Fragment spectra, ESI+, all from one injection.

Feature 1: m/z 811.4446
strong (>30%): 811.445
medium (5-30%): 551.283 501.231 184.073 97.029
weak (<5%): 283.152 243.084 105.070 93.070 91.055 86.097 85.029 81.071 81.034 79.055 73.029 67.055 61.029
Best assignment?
By mass alone: 105.070 C8H9+, 97.029 C5H5O2+, 93.070 C7H9+, 91.055 C7H7+, 86.097 C5H12N+, 85.029 C4H5O2+, 81.071 C6H9+, 81.034 C5H5O+. Possible markers: 91.055 (benzyl or tropylium). Energy setting: 27.5.

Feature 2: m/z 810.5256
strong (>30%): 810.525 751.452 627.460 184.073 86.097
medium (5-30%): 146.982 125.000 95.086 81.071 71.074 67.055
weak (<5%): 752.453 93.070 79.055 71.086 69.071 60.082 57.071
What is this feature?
Losses from the precursor: C3H9N to 751.452. By mass alone: 95.086 C7H11+, 86.097 C5H12N+. Energy setting: 27.5.

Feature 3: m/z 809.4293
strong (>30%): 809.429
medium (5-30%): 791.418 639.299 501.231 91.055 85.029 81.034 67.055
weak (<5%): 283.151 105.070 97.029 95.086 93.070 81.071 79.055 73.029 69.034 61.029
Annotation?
By mass alone: 105.070 C8H9+, 97.029 C5H5O2+, 95.086 C7H11+, 93.070 C7H9+, 91.055 C7H7+, 85.029 C4H5O2+, 81.071 C6H9+. Possible markers: 91.055 (benzyl or tropylium). Energy setting: 27.5.

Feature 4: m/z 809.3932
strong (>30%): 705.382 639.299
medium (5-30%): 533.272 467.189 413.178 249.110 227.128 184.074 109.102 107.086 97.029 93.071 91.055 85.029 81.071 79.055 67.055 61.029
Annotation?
By mass alone: 109.102 C8H13+, 107.086 C8H11+, 97.029 C5H5O2+, 93.071 C7H9+, 91.055 C7H7+, 79.055 C6H7+. Energy setting: 27.5.

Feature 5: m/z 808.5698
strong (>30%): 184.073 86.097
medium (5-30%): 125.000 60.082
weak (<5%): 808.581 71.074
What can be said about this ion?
Tentatively CCCCCCCCCCCCCCCC(=O)OCC(COP(=O)([O-])OCC[N+](C)(C)C)OC(=O)CCCCCCCC1OOC(CCCCCCCC)O1 or a related isomer (C42H82NO11P, [M+H]+). Likely class: Glycerophospholipids. Estimated probability 0.53. Energy setting: 27.5.
Fragment ions: m/z 60.082 C3H10N+ | m/z 86.097 C5H12N+ | m/z 125.000 C2H6O4P+ | m/z 184.073 C5H15NO4P+
Candidates for C42H82NO11P [M+H]+, with the chance of each: 0.33 CCCCCCCCCCCCCCCC(=O)OCC(COP(=O)([O-])OCC[N+](C)(C)C)OC(=O)CCCCCCCC1OOC(CCCCCCCC)O1 | 0.67 other

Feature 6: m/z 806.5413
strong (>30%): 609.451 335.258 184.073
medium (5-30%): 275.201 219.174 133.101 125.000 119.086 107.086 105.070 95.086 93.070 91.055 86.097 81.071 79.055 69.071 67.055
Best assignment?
By mass alone: 133.101 C10H13+, 119.086 C9H11+, 107.086 C8H11+, 105.070 C8H9+, 95.086 C7H11+, 93.070 C7H9+, 91.055 C7H7+, 86.097 C5H12N+, 79.055 C6H7+. Energy setting: 27.5.

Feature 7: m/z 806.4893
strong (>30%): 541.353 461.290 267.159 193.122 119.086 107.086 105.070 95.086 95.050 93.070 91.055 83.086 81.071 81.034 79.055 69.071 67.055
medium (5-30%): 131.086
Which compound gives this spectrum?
By mass alone: 131.086 C10H11+, 119.086 C9H11+, 107.086 C8H11+, 105.070 C8H9+, 95.086 C7H11+, 95.050 C6H7O+, 93.070 C7H9+, 91.055 C7H7+, 83.086 C6H11+. Possible markers: 91.055 (benzyl or tropylium). Energy setting: 27.5.

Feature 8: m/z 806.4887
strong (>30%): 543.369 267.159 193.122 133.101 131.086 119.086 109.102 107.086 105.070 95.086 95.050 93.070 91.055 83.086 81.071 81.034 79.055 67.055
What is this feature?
By mass alone: 133.101 C10H13+, 131.086 C10H11+, 119.086 C9H11+, 109.102 C8H13+, 107.086 C8H11+, 105.070 C8H9+, 95.086 C7H11+, 95.050 C6H7O+, 93.070 C7H9+, 91.055 C7H7+, 83.086 C6H11+, 81.071 C6H9+. Possible markers: 91.055 (benzyl or tropylium). Energy setting: 27.5.

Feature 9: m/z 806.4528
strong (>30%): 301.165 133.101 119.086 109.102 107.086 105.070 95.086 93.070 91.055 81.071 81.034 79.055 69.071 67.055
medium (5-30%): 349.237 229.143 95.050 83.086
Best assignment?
Tentative composition C39H68NO16+. Estimated probability 0.77. Energy setting: 27.5.
Fragment ions: m/z 67.055 C5H7+ | m/z 69.071 C5H9+ | m/z 79.055 C6H7+ | m/z 81.034 C5H5O+ | m/z 81.071 C6H9+ | m/z 83.086 C6H11+ | m/z 91.055 C7H7+ | m/z 93.070 C7H9+ | m/z 95.050 C6H7O+ | m/z 95.086 C7H11+ | m/z 105.070 C8H9+ | m/z 107.086 C8H11+ | m/z 109.102 C8H13+ | m/z 119.086 C9H11+ | m/z 133.101 C10H13+ | m/z 229.143 C12H21O4+ | m/z 301.165 C15H25O6+ | m/z 349.237 C21H33O4+

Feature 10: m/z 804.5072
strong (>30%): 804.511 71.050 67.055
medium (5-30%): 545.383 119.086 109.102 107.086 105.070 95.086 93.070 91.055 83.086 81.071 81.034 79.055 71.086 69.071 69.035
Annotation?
By mass alone: 119.086 C9H11+, 109.102 C8H13+, 107.086 C8H11+, 105.070 C8H9+, 95.086 C7H11+, 93.070 C7H9+, 91.055 C7H7+, 83.086 C6H11+, 81.071 C6H9+. Possible markers: 91.055 (benzyl or tropylium). Energy setting: 27.5.

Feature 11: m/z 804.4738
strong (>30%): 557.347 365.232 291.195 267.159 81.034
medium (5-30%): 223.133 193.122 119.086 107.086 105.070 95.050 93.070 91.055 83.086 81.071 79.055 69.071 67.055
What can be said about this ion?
By mass alone: 119.086 C9H11+, 107.086 C8H11+, 105.070 C8H9+, 95.050 C6H7O+, 93.070 C7H9+, 91.055 C7H7+, 83.086 C6H11+. Possible markers: 91.055 (benzyl or tropylium). Energy setting: 27.5.

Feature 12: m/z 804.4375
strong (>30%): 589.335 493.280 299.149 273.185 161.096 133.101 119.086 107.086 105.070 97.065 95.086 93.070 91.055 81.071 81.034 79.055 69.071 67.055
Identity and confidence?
By mass alone: 133.101 C10H13+, 119.086 C9H11+, 107.086 C8H11+, 105.070 C8H9+, 97.065 C6H9O+, 95.086 C7H11+, 93.070 C7H9+, 91.055 C7H7+, 81.071 C6H9+, 81.034 C5H5O+. Possible markers: 91.055 (benzyl or tropylium). Energy setting: 27.5.

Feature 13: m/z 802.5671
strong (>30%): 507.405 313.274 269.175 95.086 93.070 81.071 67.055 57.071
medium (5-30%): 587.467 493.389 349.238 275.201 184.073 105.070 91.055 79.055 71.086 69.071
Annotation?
By mass alone: 105.070 C8H9+, 95.086 C7H11+, 93.070 C7H9+, 91.055 C7H7+, 81.071 C6H9+. Possible markers: 91.055 (benzyl or tropylium). Energy setting: 27.5.

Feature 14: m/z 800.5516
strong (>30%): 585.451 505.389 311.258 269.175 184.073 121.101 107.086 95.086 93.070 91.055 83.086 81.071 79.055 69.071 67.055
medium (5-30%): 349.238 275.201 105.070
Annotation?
By mass alone: 121.101 C9H13+, 107.086 C8H11+, 105.070 C8H9+, 95.086 C7H11+, 93.070 C7H9+, 91.055 C7H7+, 83.086 C6H11+, 81.071 C6H9+. Possible markers: 91.055 (benzyl or tropylium). Energy setting: 27.5.

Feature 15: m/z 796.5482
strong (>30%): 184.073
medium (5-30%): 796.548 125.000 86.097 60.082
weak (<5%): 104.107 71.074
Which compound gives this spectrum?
Likely formula C44H78NO9P ([M+H]+, ion C44H79NO9P+). Likely class: Glycerophospholipids. Estimated probability 0.81. Energy setting: 27.5.
Fragment ions: m/z 60.082 C3H10N+ | m/z 86.097 C5H12N+ | m/z 125.000 C2H6O4P+ | m/z 184.073 C5H15NO4P+ | m/z 796.548 C44H79NO9P+ (precursor)

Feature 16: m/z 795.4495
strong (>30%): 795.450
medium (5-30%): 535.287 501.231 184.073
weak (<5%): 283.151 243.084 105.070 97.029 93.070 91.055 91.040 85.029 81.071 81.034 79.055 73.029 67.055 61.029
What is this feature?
By mass alone: 105.070 C8H9+, 97.029 C5H5O2+, 93.070 C7H9+, 91.055 C7H7+, 91.040 C3H7O3+, 85.029 C4H5O2+, 81.071 C6H9+, 81.034 C5H5O+. Possible markers: 91.055 (benzyl or tropylium). Energy setting: 27.5.

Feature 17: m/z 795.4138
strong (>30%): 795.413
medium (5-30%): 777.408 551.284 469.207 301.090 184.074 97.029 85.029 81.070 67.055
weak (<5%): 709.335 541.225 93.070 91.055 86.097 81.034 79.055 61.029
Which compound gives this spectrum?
By mass alone: 97.029 C5H5O2+, 93.070 C7H9+, 91.055 C7H7+, 86.097 C5H12N+, 85.029 C4H5O2+, 81.070 C6H9+. Possible markers: 91.055 (benzyl or tropylium). Energy setting: 27.5.

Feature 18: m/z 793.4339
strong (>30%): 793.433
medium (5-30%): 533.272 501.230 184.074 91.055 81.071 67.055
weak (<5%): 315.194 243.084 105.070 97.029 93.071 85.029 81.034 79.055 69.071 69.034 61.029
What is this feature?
By mass alone: 105.070 C8H9+, 97.029 C5H5O2+, 93.071 C7H9+, 91.055 C7H7+, 85.029 C4H5O2+, 81.071 C6H9+. Possible markers: 91.055 (benzyl or tropylium). Energy setting: 27.5.

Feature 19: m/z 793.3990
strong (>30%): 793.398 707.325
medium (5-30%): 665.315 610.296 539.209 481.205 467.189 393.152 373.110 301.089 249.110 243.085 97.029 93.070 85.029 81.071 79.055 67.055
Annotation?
By mass alone: 97.029 C5H5O2+, 93.070 C7H9+, 85.029 C4H5O2+, 79.055 C6H7+. Energy setting: 27.5.

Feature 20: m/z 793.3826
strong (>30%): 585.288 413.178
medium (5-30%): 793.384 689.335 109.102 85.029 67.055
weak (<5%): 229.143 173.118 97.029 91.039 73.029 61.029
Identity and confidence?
By mass alone: 109.102 C8H13+, 85.029 C4H5O2+. Energy setting: 27.5.

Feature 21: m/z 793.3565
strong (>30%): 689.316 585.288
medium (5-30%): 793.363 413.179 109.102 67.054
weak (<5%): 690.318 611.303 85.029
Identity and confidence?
By mass alone: 109.102 C8H13+, 67.054 C5H7+. Energy setting: 27.5.

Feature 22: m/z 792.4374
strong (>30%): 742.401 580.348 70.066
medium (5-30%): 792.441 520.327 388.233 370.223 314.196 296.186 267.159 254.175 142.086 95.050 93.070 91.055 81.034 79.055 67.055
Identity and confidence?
Likely formula C38H65NO16 ([M+H]+, ion C38H66NO16+). Estimated probability 0.78. Energy setting: 27.5.
Fragment ions: m/z 67.055 C5H7+ | m/z 70.066 C4H8N+ | m/z 79.055 C6H7+ | m/z 81.034 C5H5O+ | m/z 91.055 C7H7+ | m/z 93.070 C7H9+ | m/z 95.050 C6H7O+ | m/z 142.086 C7H12NO2+ | m/z 254.175 C14H24NO3+ | m/z 267.159 C15H23O4+ | m/z 296.186 C16H26NO4+ | m/z 314.196 C16H28NO5+ | m/z 370.223 C19H32NO6+ | m/z 388.233 C19H34NO7+ | m/z 520.327 C29H46NO7+ | m/z 580.348 C31H50NO9+ | m/z 742.401 C37H60NO14+ loss of CH6O2 | m/z 792.441 C38H66NO16+ (precursor)

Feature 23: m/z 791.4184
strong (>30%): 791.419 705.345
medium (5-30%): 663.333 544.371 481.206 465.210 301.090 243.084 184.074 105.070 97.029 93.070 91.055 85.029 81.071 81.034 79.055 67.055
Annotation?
By mass alone: 105.070 C8H9+, 97.029 C5H5O2+, 93.070 C7H9+, 91.055 C7H7+, 81.071 C6H9+. Possible markers: 91.055 (benzyl or tropylium). Energy setting: 27.5.

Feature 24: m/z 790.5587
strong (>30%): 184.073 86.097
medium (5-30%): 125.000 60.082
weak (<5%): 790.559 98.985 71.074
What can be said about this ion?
A weak lead: PC 34:2;O2, C42H80NO10P, [M+H]+. Estimated probability 0.64. Energy setting: 27.5.
Fragment ions: m/z 60.082 C3H10N+ | m/z 86.097 C5H12N+ | m/z 125.000 C2H6O4P+ | m/z 184.073 C5H15NO4P+ | m/z 790.559 C42H81NO10P+ (precursor)

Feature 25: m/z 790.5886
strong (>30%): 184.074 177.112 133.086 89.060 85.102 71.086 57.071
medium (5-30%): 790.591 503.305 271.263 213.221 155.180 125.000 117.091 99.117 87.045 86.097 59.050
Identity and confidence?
By mass alone: 155.180 C11H23+, 133.086 C6H13O3+, 117.091 C6H13O2+, 99.117 C7H15+, 89.060 C4H9O2+, 87.045 C4H7O2+, 86.097 C5H12N+, 85.102 C6H13+. Possible markers: 133.086 (polyethylene glycol unit), 89.060 (polyethylene glycol unit). Energy setting: 27.5.

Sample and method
Study organism: Coffea arabica
Instrument: Q Exactive
Study: Reference metabolome of Coffea arabica, several tissues, redundant spectra removed
